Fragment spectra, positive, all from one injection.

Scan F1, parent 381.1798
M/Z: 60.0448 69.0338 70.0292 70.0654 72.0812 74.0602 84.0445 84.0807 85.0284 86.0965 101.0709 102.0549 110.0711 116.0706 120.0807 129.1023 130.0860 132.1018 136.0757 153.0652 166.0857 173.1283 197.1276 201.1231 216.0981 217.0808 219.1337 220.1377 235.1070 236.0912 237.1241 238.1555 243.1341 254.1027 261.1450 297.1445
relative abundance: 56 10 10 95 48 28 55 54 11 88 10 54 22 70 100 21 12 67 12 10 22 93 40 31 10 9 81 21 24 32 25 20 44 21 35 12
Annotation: Small ions: 136.0757 C8H10NO+, 129.1023 C6H13N2O+, 120.0807 C8H10N+, 116.0706 C5H10NO2+, 110.0711 C5H8N3+, 102.0549 C4H8NO2+, 101.0709 C4H9N2O+, 86.0965 C5H12N+, 85.0284 C4H5O2+, 84.0807 C5H10N+, 84.0445 C4H6NO+, 74.0602 C3H8NO+, 72.0812 C4H10N+, 70.0654 C4H8N+, 70.0292 C3H4NO+, 69.0338 C4H5O+, 60.0448 C2H6NO+. Commonly read as 120.0807 (phenylalanine immonium), 110.0711 (histidine immonium), 86.0965 (leucine or isoleucine immonium), though other structures fit. Candidate ion formulas, none certain: C22H25N2O4+ (score 0.43, explains 96%). Observed at 66 s.

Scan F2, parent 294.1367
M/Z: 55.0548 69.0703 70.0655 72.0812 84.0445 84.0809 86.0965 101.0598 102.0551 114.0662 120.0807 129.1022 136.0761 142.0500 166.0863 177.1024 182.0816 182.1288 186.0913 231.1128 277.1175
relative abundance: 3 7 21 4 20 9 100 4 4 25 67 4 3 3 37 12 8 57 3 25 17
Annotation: Candidate ion formulas, none certain: C15H21ClN3O+ (score 0.73, explains 84%). If right, neutral C15H20ClN3O, [M+H]+. Under C15H21ClN3O+: assigned ions: 182.1288 C9H16N3O+, 177.1024 C10H13N2O+, 120.0807 C8H10N+, 114.0662 C4H8N3O+, 86.0965 C5H12N+, 84.0809 C5H10N+, 84.0445 C4H6NO+, 70.0655 C4H8N+, 69.0703 C5H9+. Observed at 66 s.

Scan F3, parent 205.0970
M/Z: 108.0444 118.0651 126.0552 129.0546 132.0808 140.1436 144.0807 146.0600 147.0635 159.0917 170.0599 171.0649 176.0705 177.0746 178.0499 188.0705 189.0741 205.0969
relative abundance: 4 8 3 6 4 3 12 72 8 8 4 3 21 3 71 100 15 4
ion: [C6H6NO+ (loss of C5H7NO)] [C8H8N+ (*c1c[nH]c2ccccc12)] - - [C9H10N+ (*Cc1c[nH]c2ccccc12)] - [C10H10N+ (loss of CH3NO2)] [C9H8NO+ (loss of C2H5NO)] - [C10H11N2+ tryptophan immonium] - - [C10H10NO2+ (loss of CH3N)] - - [C11H10NO2+ (loss of NH3)] - [C11H13N2O2+ precursor]
Annotation: [M+H]+ of C11H12N2O2, probably Tryptophan, NC(Cc1c[nH]c2ccccc12)C(=O)O. Likely class: Indoles and derivatives. Confidence 0.87. Observed at 67 s.
Ranked candidates for C11H12N2O2 [M+H]+: Tryptophan, NC(Cc1c[nH]c2ccccc12)C(=O)O 0.87; something else 0.13

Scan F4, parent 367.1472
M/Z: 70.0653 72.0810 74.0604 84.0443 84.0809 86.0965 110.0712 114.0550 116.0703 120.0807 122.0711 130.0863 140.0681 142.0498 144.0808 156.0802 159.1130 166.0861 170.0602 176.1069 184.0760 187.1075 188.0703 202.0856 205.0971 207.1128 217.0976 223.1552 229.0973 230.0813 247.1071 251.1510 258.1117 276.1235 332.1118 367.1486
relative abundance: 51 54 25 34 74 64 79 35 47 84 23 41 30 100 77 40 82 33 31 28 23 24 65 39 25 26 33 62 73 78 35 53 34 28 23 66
ion: [C4H8N+] [C4H10N+] [C3H8NO+] [C4H6NO+] [C5H10N+] [C5H12N+] - [C5H8NO2+] [C5H10NO2+] [C8H10N+] - [C6H12NO2+] - [C6H8NO3+] [C10H10N+] [C11H10N+] [C7H15N2O2+] [C9H12NO2+] [C11H8NO+] [C11H14NO+] [C12H10NO+] [C8H15N2O3+] [C11H10NO2+] [C12H12NO2+] [C11H13N2O2+] [C11H15N2O2+] [C12H13N2O2+] - [C13H13N2O2+] [C13H12NO3+] [C13H15N2O3+] [C14H21NO3+•] [C15H16NO3+] [C15H18NO4+ (loss of C2H5NO3)] [C17H18NO6+ (loss of H2O + NH3)] [C17H23N2O7+ precursor]
Annotation: Likely formula C17H22N2O7 ([M+H]+, ion C17H23N2O7+). Confidence 0.71. Observed at 68 s.

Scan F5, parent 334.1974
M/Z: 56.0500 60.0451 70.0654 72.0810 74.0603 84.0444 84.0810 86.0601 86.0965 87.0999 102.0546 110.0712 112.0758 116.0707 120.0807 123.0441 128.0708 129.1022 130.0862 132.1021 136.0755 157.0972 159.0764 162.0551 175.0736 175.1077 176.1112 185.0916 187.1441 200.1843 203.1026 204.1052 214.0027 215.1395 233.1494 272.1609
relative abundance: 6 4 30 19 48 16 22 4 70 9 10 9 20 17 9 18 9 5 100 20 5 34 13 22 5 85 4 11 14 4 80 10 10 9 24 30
ion: [C3H6N+] - [C4H8N+] [C4H10N+] [C3H8NO+] [C4H6NO+] [C5H10N+] [C4H8NO+] [C5H12N+] - [C4H8NO2+] [C5H8N3+] [C6H10NO+] [C5H10NO2+] [C8H10N+] [C7H7O2+] [C6H10NO2+] [C6H13N2O+] [C6H12NO2+] [C6H14NO2+] [C8H10NO+] [C7H13N2O2+] [C6H11N2O3+] [C9H8NO2+] - [C7H15N2O3+] - [C8H13N2O3+] [C9H19N2O2+] - [C8H15N2O4+] - - [C10H19N2O3+] [C10H21N2O4+] [C12H22N3O4+ (loss of C2H6O2)]
Annotation: Tentatively Thr-Thr-Leu, CC(C)CC(NC(=O)C(NC(=O)C(N)C(C)O)C(C)O)C(=O)O or a related isomer (C14H27N3O6, [M+H]+). Likely class: Polypeptides. Confidence 0.51. Observed at 68 s.
Ranked candidates for C14H27N3O6 [M+H]+: Thr-Thr-Leu, CC(C)CC(NC(=O)C(NC(=O)C(N)C(C)O)C(C)O)C(=O)O 0.15; Thr-Thr-Ile, CCC(C)C(NC(=O)C(NC(=O)C(N)C(C)O)C(C)O)C(=O)O 0.11; something else 0.74

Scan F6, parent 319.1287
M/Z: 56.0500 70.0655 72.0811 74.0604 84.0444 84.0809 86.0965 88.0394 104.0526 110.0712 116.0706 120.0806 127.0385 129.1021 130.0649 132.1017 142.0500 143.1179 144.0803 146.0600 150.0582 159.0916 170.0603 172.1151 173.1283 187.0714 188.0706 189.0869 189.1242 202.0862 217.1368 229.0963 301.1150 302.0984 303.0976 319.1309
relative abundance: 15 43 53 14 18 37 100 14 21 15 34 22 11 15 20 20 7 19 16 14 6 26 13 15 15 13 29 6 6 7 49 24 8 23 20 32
ion: [C3H6N+] [C4H8N+] [C4H10N+] [C3H8NO+] [C4H6NO+] [C5H10N+] [C5H12N+] [C3H6NO2+] - - [C5H10NO2+] [C8H10N+] [C6H7O3+] [C6H13N2O+] [C9H8N+] [C6H14NO2+] [C6H8NO3+] - [C10H10N+] [C9H8NO+] - [C10H11N2+] [C11H8NO+] - - [C7H11N2O4+] [C11H10NO2+] [C7H13N2O4+] - [C12H12NO2+] - [C13H13N2O2+ (loss of C3H6O3)] - - [C15H15N2O5+ (loss of CH4)] [C16H19N2O5+ precursor]
Annotation: Tentative composition C16H19N2O5+. This ion alone may not settle the call. Confidence 0.53. Observed at 68 s.

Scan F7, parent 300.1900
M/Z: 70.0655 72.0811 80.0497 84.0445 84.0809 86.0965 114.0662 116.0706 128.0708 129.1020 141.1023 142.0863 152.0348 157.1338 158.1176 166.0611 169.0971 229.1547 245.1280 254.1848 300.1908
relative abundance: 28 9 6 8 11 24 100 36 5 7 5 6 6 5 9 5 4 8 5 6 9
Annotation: Candidate ion formulas, none certain: C14H26N3O4+ (score 0.73, explains 93%). If right, neutral C14H25N3O4, [M+H]+. Under C14H26N3O4+: assigned ions: 254.1848 C13H24N3O2+, 229.1547 C11H21N2O3+, 158.1176 C8H16NO2+, 157.1338 C8H17N2O+, 152.0348 C7H6NO3+, 142.0863 C7H12NO2+, 141.1023 C7H13N2O+, 129.1020 C6H13N2O+, 128.0708 C6H10NO2+, 116.0706 C5H10NO2+, 114.0662 C4H8N3O+, 86.0965 C5H12N+, 84.0809 C5H10N+, 84.0445 C4H6NO+, 80.0497 C5H6N+, 72.0811 C4H10N+, 70.0655 C4H8N+. Observed at 68 s.

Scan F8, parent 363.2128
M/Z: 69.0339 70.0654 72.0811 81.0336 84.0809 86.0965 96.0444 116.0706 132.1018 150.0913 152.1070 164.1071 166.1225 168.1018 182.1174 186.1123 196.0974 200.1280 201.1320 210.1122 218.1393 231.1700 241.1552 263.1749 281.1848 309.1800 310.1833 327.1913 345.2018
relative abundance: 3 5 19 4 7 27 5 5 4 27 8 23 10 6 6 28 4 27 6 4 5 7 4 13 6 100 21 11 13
ion: - [C4H8N+] [C4H10N+] - [C5H10N+] [C5H12N+] [C5H6NO+] [C5H10NO2+] [C6H14NO2+] [C9H12NO+] [C9H14NO+] [C10H14NO+] [C10H16NO+] [C9H14NO2+] [C10H16NO2+] [C9H16NO3+] - [C10H18NO3+] - - [C10H20NO4+] [C11H23N2O3+] [C12H21N2O3+] [C15H23N2O2+] [C15H25N2O3+ (loss of CH6O4)] [C16H25N2O4+ (loss of 3 H2O)] - [C16H27N2O5+ (loss of 2 H2O)] [C16H29N2O6+ (loss of H2O)]
Annotation: Likely formula C16H30N2O7 ([M+H]+, ion C16H31N2O7+). Confidence 0.74. Observed at 69 s.

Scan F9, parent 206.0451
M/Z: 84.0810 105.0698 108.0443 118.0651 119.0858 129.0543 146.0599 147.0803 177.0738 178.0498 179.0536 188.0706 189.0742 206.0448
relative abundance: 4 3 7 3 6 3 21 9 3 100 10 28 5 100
ion: - - [C6H6NO+ (loss of C4H2O3)] - - - - - - [C9H8NO3+ (loss of CO)] - - - [C10H8NO4+ precursor]
Annotation: [M+H]+ of C10H7NO4, probably xanthurenic acid, O=C(O)c1cc(O)c2cccc(O)c2n1. Likely class: Quinolines and derivatives. Confidence 0.73. Observed at 69 s.
Ranked candidates for C10H7NO4 [M+H]+: xanthurenic acid, O=C(O)c1cc(O)c2cccc(O)c2n1 0.73; something else 0.27

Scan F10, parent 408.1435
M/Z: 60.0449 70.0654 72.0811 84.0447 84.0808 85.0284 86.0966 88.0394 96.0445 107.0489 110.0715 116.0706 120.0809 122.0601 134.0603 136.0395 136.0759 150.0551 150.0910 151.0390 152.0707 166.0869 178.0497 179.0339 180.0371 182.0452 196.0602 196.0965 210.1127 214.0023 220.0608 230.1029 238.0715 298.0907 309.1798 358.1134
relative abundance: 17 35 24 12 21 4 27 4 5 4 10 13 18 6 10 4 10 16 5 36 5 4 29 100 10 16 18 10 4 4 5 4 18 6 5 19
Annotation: Candidate ion formulas, none certain: C23H22NO6+ (score 0.73, explains 88%); C15H26N3O8S+ (score 0.11, explains 95%). Under C23H22NO6+: fragments: 238.0715 C11H12NO5+, 220.0608 C11H10NO4+, 196.0965 C10H14NO3+, 196.0602 C9H10NO4+, 182.0452 C8H8NO4+, 179.0339 C9H7O4+, 178.0497 C9H8NO3+, 152.0707 C8H10NO2+, 151.0390 C8H7O3+, 150.0910 C9H12NO+, 150.0551 C8H8NO2+, 136.0759 C8H10NO+, 134.0603 C8H8NO+, 122.0601 C7H8NO+, 120.0809 C8H10N+, 116.0706 C5H10NO2+, 96.0445 C5H6NO+, 88.0394 C3H6NO2+, 86.0966 C5H12N+, 85.0284 C4H5O2+, 84.0808 C5H10N+, 84.0447 C4H6NO+, 72.0811 C4H10N+, 70.0654 C4H8N+, 60.0449 C2H6NO+. Observed at 69 s.

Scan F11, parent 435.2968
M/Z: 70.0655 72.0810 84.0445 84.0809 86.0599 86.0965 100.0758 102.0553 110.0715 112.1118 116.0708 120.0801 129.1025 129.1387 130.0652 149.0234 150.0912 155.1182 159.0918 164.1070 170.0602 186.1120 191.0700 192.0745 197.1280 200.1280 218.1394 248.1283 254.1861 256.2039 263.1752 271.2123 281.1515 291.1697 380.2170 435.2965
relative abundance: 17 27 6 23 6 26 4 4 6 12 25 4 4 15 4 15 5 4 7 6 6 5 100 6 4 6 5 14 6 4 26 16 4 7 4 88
ion: [C4H8N+] [C4H10N+] [C4H6NO+] [C5H10N+] [C4H8NO+] [C5H12N+] [C5H10NO+] [C4H8NO2+] [C5H8N3+] [C7H14N+] [C5H10NO2+] [C8H10N+] - [C7H17N2+] [C9H8N+] [C8H5O3+] [C9H12NO+] [C8H15N2O+] [C10H11N2+] [C10H14NO+] [C11H8NO+] [C9H16NO3+] [C11H11O3+] - [C10H17N2O2+] [C10H18NO3+] [C10H20NO4+] [C14H18NO3+] [C13H24N3O2+] - [C15H23N2O2+] [C13H27N4O2+] - [C16H23N2O3+] - [C23H39N4O4+ precursor]
Annotation: Tentative composition C23H39N4O4+. This scan alone may not settle the call. Confidence 0.72. Observed at 70 s.

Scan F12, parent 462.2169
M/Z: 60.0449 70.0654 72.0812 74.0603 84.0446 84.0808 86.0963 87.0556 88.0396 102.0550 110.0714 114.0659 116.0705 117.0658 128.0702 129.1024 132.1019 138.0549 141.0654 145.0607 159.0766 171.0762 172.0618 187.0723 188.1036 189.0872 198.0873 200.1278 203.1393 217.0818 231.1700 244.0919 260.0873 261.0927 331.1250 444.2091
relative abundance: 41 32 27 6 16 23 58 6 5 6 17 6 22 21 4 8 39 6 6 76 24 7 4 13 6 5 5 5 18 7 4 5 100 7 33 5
ion: [C2H6NO+] [C4H8N+] [C4H10N+] [C3H8NO+] [C4H6NO+] [C5H10N+] [C5H12N+] [C3H7N2O+] [C3H6NO2+] [C4H8NO2+] [C5H8N3+] [C4H8N3O+] [C5H10NO2+] [C4H9N2O2+] [C6H10NO2+] [C6H13N2O+] [C6H14NO2+] [C7H8NO2+] [C6H9N2O2+] [C5H9N2O3+] [C6H11N2O3+] [C7H11N2O3+] [C8H6N5+] [C7H11N2O4+] [C7H14N3O3+] [C7H13N2O4+] [C8H12N3O3+] [C10H18NO3+] [C9H19N2O3+] [C8H13N2O5+] [C11H23N2O3+] [C9H14N3O5+] [C9H14N3O6+] - [C12H19N4O7+] [C18H30N5O8+ (loss of H2O)]
Annotation: Likely formula C18H31N5O9 ([M+H]+, ion C18H32N5O9+). This scan alone may not settle the call. Confidence 0.81. Observed at 70 s.

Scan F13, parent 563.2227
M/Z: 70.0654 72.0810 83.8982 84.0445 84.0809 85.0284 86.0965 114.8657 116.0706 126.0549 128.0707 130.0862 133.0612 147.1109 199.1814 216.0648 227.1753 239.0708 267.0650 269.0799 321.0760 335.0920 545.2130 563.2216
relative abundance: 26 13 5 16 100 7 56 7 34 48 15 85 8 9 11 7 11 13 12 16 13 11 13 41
ion: [C4H8N+] [C4H10N+] - [C4H6NO+] [C5H10N+] [C4H5O2+] [C5H12N+] - [C5H10NO2+] [C6H8NO2+] [C6H10NO2+] [C6H12NO2+] [C4H9N2O3+] - [C11H23N2O+] [C12H10NO3+] [C12H23N2O2+] [C15H11O3+] [C16H11O4+] [C16H13O4+] - - [C27H33N2O10+ (loss of H2O)] [C27H35N2O11+ precursor]
Annotation: Tentative composition C27H35N2O11+. This scan alone may not settle the call. Confidence 0.71. Observed at 70 s.

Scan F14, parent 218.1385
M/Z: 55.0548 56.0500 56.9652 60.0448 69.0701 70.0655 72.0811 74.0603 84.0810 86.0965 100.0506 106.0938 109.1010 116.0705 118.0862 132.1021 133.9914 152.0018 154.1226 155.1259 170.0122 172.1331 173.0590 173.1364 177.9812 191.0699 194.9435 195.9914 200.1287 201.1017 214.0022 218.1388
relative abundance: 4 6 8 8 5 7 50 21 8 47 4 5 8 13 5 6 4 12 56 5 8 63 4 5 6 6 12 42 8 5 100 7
ion: [C4H7+] [C3H6N+] - [C2H6NO+] [C5H9+] [C4H8N+] [C4H10N+] [C3H8NO+] [C5H10N+] [C5H12N+] - - [C8H13+] [C5H10NO2+] [C5H12NO2+] [C6H14NO2+ (loss of C4H6O2)] - - [C9H16NO+ (loss of CH2O2 + H2O)] - - [C9H18NO2+ (loss of CH2O2)] - - - - - - [C10H18NO3+ (loss of H2O)] - - [C10H20NO4+ precursor]
Annotation: Ion formula C10H20NO4+; adduct and structure open. Likely class: Carboxylic acids and derivatives. Confidence 1.00. Observed at 70 s.

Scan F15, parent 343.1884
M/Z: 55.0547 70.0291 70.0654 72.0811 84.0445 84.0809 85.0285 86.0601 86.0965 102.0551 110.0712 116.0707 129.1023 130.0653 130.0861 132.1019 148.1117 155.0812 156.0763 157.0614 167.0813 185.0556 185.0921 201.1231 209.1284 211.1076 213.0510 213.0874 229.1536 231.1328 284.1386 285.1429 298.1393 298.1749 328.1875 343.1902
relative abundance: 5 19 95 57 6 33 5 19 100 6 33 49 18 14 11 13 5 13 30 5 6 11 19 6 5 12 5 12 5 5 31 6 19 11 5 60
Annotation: Small ions: 156.0763 C6H10N3O2+, 148.1117 C10H14N+, 130.0653 C9H8N+, 129.1023 C6H13N2O+, 116.0707 C5H10NO2+, 110.0712 C5H8N3+, 102.0551 C4H8NO2+, 86.0965 C5H12N+, 86.0601 C4H8NO+, 84.0809 C5H10N+, 84.0445 C4H6NO+, 72.0811 C4H10N+, 70.0654 C4H8N+, 70.0291 C3H4NO+. Commonly read as 110.0712 (histidine immonium), 86.0965 (leucine or isoleucine immonium), 84.0809 (lysine or pipecolate immonium), though other structures fit. Observed at 71 s.

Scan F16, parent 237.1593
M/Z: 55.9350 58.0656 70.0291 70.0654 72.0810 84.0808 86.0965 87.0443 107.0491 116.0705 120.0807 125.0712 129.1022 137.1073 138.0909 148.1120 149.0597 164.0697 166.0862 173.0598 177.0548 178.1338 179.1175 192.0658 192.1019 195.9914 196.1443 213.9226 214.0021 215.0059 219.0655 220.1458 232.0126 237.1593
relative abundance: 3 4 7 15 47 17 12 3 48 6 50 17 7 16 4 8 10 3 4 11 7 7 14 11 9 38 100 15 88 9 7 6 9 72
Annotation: Tentative composition C13H21N2O2+. This scan alone may not settle the call. Observed at 71 s.

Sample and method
Species: Mus musculus
Acquired on: Q Exactive
Study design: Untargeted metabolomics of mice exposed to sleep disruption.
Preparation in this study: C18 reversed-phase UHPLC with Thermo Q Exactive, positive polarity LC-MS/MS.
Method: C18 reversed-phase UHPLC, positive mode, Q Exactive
Strain: C57BL/6N
Treatment: sleep disruption (group not specified)
Dataset: ONR MouseStudy
Accession: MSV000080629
